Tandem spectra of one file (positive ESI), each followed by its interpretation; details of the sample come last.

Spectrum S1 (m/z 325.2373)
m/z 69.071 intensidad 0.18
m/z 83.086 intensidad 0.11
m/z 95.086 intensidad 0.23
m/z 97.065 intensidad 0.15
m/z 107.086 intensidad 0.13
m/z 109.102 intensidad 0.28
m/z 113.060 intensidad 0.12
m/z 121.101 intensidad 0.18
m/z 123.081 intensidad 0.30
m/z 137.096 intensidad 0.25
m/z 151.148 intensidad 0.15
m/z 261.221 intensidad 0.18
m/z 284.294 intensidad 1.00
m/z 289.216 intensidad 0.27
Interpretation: Tentative composition C19H33O4+. (p = 0.63). Elutes at 10.6 min.
Peaks:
289.216: C19H29O2+
261.221: C18H29O+
151.148: C11H19+
113.060: C6H9O2+
109.102: C8H13+
107.086: C8H11+
97.065: C6H9O+
95.086: C7H11+
83.086: C6H11+
69.071: C5H9+

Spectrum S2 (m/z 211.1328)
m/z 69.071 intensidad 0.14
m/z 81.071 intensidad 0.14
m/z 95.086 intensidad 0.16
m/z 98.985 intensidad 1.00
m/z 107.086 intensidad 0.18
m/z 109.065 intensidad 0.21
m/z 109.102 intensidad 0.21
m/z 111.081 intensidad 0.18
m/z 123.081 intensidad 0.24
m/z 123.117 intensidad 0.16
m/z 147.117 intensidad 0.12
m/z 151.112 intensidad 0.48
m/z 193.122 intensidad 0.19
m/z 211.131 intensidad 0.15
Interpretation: Likely formula C12H18O3 ([M+H]+, ion C12H19O3+). (p = 0.74). Elutes at 10.6 min.
Peaks:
193.122: C12H17O2+
151.112: C10H15O+
147.117: C11H15+
111.081: C7H11O+
109.102: C8H13+
109.065: C7H9O+
107.086: C8H11+
95.086: C7H11+
81.071: C6H9+
69.071: C5H9+

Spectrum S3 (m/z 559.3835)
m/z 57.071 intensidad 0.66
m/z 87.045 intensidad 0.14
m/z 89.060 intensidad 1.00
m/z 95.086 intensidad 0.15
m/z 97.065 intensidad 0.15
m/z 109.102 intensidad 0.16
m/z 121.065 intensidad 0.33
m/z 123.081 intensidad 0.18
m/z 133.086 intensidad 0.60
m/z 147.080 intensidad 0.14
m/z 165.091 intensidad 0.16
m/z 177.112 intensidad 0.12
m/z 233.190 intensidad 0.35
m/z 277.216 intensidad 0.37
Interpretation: [M+H]+ of C30H54O9; a weak lead is Anapoe-X-114, CC(C)(C)CC(C)(C)c1ccc(OCCOCCOCCOCCOCCOCCOCCOCCO)cc1 or something close to it. (p = 0.51). Elutes at 10.6 min.
Possible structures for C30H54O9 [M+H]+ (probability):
Anapoe-X-114, CC(C)(C)CC(C)(C)c1ccc(OCCOCCOCCOCCOCCOCCOCCOCCO)cc1 28%
CCCCCCCCc1ccc(OCCOCCOCCOCCOCCOCCOCCOCCO)cc1 4%
not listed 68%
Peaks:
277.216: C18H29O2+
233.190: C16H25O+
177.112: C8H17O4+
165.091: C10H13O2+
147.080: C10H11O+
133.086: C6H13O3+
121.065: C8H9O+
109.102: C8H13+
97.065: C6H9O+
95.086: C7H11+
89.060: C4H9O2+
87.045: C4H7O2+
57.071: C4H9+

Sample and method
MS platform: Q Exactive
Method: Pos mode, MS2
Run type: blank
Dataset: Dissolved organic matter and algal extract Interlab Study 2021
